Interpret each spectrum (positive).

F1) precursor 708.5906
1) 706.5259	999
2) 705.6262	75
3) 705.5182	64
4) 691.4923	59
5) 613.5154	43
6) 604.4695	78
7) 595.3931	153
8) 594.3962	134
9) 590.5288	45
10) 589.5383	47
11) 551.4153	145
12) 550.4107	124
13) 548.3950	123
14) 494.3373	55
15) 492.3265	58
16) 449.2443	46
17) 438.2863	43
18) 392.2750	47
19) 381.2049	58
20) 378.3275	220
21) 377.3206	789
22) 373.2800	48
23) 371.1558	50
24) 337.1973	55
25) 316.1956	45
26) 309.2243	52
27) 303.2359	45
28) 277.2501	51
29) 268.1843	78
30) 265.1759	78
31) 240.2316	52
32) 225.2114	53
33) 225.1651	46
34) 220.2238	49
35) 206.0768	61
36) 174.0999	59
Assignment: Best ion formula, uncertain: C46H78NO4+. This scan alone may not settle the call. Much of the strong signal is not assigned to this ion. Observed at 637 s.

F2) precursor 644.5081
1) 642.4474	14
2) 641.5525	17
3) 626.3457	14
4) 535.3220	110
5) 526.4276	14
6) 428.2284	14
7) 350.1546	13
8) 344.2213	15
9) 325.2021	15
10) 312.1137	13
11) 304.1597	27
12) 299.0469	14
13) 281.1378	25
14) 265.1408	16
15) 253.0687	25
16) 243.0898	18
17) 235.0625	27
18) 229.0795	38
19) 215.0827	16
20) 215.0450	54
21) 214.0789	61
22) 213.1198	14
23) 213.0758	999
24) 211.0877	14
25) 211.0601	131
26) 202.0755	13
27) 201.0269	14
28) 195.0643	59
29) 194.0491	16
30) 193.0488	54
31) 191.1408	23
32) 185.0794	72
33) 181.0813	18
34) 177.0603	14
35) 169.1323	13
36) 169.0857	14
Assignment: Best ion formula, uncertain: C36H70NO8+. This scan alone may not settle the call. Observed at 621 s.
Peak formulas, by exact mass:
  193.0488 C10H9O4+
  195.0643 C10H11O4+
  211.0601 C10H11O5+
  213.0758 C10H13O5+

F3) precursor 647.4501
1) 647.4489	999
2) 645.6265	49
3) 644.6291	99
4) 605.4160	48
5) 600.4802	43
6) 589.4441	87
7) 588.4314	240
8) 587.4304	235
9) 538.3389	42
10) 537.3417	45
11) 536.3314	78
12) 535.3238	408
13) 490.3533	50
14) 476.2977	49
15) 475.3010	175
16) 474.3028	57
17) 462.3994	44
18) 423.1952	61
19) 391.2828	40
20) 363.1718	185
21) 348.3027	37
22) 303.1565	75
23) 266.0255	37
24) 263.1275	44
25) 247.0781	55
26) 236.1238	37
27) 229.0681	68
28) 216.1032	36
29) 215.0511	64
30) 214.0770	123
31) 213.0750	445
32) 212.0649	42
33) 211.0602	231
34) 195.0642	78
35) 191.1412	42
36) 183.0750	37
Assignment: Ion C36H64NaO8+, likely [M+Na]+ of C36H64O8; structure open. Observed at 625 s.
Peak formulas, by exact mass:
  191.1412 C11H20NaO+
  195.0642 C10H11O4+
  211.0602 C10H11O5+
  213.0750 C10H13O5+
  229.0681 C8H14NaO6+
  247.0781 C8H16NaO7+
  263.1275 C15H19O4+
  303.1565 C16H24NaO4+
  475.3010 C26H44NaO6+
  535.3238 C28H48NaO8+
  536.3314 C28H49NaO8+•
  647.4489 C36H64NaO8+ precursor

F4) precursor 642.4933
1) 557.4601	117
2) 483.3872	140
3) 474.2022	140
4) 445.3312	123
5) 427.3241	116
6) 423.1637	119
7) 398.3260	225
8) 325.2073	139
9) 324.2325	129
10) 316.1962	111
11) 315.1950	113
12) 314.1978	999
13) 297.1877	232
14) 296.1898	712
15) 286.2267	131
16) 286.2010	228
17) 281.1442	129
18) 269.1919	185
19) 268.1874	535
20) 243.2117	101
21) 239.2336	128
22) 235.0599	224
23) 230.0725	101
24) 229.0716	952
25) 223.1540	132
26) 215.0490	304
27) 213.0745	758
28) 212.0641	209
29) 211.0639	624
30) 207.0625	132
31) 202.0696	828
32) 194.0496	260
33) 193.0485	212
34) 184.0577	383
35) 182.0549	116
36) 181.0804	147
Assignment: Best ion formula, uncertain: C36H68NO8+. This ion alone may not settle the call. Observed at 618 s.

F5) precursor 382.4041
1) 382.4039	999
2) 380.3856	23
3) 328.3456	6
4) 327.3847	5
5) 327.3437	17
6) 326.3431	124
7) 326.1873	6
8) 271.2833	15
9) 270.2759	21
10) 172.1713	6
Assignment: Ion formula C25H52NO+; adduct and structure open. This scan alone may not settle the call. Observed at 629 s.

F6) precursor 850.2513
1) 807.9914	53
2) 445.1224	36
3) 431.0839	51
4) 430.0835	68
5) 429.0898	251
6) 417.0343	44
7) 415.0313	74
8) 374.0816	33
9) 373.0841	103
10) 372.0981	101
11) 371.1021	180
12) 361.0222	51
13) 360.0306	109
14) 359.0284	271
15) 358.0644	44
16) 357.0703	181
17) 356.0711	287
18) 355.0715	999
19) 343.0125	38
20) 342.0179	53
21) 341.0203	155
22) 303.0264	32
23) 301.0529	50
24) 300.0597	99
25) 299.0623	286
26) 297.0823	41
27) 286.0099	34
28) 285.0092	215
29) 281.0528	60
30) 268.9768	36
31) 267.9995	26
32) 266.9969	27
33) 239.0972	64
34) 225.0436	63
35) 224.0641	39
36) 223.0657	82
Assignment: Reads as siloxane background ion. Observed at 628 s.

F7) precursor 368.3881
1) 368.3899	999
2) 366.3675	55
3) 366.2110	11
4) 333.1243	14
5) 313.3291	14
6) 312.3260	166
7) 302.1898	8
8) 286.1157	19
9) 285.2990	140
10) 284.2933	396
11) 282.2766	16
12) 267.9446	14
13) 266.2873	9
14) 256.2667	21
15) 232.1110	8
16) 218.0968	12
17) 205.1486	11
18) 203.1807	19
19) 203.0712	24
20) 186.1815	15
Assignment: Ion C24H50NO+, likely [M+H]+ of C24H49NO; structure open. Class: Fatty Acyls. This scan alone may not settle the call. Observed at 619 s.
Peak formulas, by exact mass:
  284.2933 C18H38NO+ loss of C6H12
  312.3260 C20H42NO+ loss of C4H8
  368.3899 C24H50NO+ precursor

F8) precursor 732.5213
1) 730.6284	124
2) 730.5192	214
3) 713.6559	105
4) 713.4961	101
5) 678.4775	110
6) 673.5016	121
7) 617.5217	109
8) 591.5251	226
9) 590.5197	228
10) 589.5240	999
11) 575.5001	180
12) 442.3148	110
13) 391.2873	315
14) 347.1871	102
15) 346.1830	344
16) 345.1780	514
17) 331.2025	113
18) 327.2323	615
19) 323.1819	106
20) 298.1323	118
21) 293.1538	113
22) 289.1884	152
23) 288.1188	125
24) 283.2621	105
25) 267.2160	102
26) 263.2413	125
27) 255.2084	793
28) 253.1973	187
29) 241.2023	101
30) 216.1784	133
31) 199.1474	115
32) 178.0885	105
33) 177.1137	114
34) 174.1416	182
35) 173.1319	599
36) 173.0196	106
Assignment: Ion formula C46H70NO6+; adduct and structure open. This scan alone may not settle the call. Observed at 627 s.

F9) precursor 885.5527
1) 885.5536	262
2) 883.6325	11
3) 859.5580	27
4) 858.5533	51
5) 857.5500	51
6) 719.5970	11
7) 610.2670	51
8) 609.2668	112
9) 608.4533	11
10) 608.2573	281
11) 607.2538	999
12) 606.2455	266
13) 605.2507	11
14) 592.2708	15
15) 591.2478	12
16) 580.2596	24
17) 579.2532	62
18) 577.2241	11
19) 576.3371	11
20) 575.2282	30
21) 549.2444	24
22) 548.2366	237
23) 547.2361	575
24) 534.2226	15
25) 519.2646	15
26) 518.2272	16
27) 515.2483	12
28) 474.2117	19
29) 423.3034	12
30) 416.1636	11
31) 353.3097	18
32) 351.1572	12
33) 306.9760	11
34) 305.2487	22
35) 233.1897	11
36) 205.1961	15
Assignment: Ion C55H73N4O6+, likely [M+H]+ of C55H72N4O6; structure open. Class: Tetrapyrroles and derivatives. Observed at 628 s.
Ranked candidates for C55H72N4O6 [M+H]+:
  30% C=CC1=C(C)C2=NC1=CC1=NC(=C(CC)C1=CO)C=c1[nH]c3c(c1C)C(=O)C(C(=O)OC)C=3C1=NC(=C2)C(C)C1CCC(=O)OCC=C(C)CCCC(C)CCCC(C)CCCC(C)C
  7% C=CC1=C(C)C2=NC1=CC1=NC(=CC3=NC4=C(C5=NC(=C2)C(C)C5CCC(=O)OCC=C(C)CCCC(C)CCCC(C)CCCC(C)C)C(O)(C(=O)OC)C(=O)C4=C3C)C(CC)=C1C
  4% C=CC1=C2C=C3N=C(C=c4[nH]c5c(c4C)C(=O)C(C(=O)OC)C=5C4=NC(=CC(=N2)C1=CO)C(C)C4CCC(=O)OCC=C(C)CCCC(C)CCCC(C)CCCC(C)C)C(CC)=C3C
  59% not listed
Peak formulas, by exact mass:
  547.2361 C33H31N4O4+
  606.2455 C35H34N4O6+•
  607.2538 C35H35N4O6+
  885.5536 C55H73N4O6+ precursor

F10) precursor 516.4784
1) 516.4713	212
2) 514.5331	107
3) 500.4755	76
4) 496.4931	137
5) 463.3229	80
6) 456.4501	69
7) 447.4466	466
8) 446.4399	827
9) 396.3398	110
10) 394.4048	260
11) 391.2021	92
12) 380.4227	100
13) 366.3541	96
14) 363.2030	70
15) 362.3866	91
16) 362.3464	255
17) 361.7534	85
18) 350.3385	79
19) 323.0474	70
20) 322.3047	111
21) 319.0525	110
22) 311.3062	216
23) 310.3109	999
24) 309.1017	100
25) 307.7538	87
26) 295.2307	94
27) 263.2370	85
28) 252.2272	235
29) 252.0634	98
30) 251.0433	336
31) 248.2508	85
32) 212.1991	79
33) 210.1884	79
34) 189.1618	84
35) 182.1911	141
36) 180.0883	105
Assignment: Best ion formula, uncertain: C34H62NO2+. This scan alone may not settle the call. Observed at 615 s.

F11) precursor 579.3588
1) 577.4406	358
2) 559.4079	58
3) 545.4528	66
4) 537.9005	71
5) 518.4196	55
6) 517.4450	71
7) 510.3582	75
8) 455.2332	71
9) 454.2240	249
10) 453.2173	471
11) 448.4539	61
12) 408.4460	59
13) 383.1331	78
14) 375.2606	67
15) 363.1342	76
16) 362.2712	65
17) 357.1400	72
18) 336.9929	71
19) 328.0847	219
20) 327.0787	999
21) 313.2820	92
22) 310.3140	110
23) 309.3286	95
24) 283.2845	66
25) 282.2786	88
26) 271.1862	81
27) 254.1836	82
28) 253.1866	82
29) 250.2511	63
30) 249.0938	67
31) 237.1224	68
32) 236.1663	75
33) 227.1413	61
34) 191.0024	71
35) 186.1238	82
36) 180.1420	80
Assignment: Best ion formula, uncertain: C36H52O4P+. Observed at 632 s.
Ranked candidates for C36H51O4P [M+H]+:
  20% bis(2-nonylphenyl) phenyl phosphate, CCCCCCCCCc1ccccc1OP(=O)(Oc1ccccc1)Oc1ccccc1CCCCCCCCC
  7% bis(4-nonylphenyl) phenyl phosphate, CCCCCCCCCc1ccc(OP(=O)(Oc2ccccc2)Oc2ccc(CCCCCCCCC)cc2)cc1
  73% not listed
Peak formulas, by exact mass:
  227.1413 C9H24O4P+
  327.0787 C18H16O4P+
  453.2173 C27H34O4P+
  455.2332 C27H36O4P+

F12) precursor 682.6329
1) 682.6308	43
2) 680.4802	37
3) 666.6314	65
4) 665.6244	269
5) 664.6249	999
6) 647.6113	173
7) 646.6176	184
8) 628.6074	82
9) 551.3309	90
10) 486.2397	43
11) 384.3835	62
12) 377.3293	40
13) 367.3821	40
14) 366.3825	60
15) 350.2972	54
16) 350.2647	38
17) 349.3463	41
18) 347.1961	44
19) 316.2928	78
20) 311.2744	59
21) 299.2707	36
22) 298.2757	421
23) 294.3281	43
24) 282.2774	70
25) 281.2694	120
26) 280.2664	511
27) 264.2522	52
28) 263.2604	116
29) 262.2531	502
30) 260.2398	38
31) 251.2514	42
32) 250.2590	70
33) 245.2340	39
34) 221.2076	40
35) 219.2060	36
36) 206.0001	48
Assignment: Ion formula C42H84NO5+; adduct and structure open. This scan alone may not settle the call. Observed at 630 s.

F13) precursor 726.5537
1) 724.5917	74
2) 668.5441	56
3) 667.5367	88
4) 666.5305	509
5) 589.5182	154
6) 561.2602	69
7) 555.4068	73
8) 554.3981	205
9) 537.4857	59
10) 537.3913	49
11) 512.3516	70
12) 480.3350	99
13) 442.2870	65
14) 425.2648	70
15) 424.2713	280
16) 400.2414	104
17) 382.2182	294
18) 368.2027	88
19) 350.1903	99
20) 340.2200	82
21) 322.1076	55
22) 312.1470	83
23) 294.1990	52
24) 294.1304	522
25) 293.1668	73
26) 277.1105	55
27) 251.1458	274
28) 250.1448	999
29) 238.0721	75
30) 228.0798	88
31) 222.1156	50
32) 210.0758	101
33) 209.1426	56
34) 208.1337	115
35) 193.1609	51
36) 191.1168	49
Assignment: Best ion formula, uncertain: C41H76NO9+. This scan alone may not settle the call. Observed at 623 s.

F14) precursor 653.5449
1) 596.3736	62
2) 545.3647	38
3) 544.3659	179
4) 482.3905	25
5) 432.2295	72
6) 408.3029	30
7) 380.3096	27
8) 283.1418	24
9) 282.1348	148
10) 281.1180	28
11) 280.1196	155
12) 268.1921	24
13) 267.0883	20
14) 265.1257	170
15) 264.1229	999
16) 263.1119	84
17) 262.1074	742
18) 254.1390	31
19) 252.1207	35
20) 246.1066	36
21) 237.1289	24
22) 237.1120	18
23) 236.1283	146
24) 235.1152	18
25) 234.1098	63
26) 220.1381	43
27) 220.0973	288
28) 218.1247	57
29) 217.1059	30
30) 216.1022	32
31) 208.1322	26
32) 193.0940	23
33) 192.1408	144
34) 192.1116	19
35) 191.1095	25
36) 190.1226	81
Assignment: Best ion formula, uncertain: C38H73N2O6+. This ion alone may not settle the call. Observed at 630 s.
Peak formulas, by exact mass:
  190.1226 C12H16NO+
  220.0973 C12H14NO3+
  236.1283 C13H18NO3+
  262.1074 C14H16NO4+
  264.1229 C14H18NO4+

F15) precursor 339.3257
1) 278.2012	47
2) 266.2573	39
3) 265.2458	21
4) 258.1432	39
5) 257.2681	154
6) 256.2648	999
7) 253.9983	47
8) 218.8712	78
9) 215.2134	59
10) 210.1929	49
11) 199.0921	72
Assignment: Best ion formula, uncertain: C22H43O2+. This scan alone may not settle the call. Much of the strong signal is not assigned to this ion. Observed at 613 s.

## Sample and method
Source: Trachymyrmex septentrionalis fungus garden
Instrument: maXis
Run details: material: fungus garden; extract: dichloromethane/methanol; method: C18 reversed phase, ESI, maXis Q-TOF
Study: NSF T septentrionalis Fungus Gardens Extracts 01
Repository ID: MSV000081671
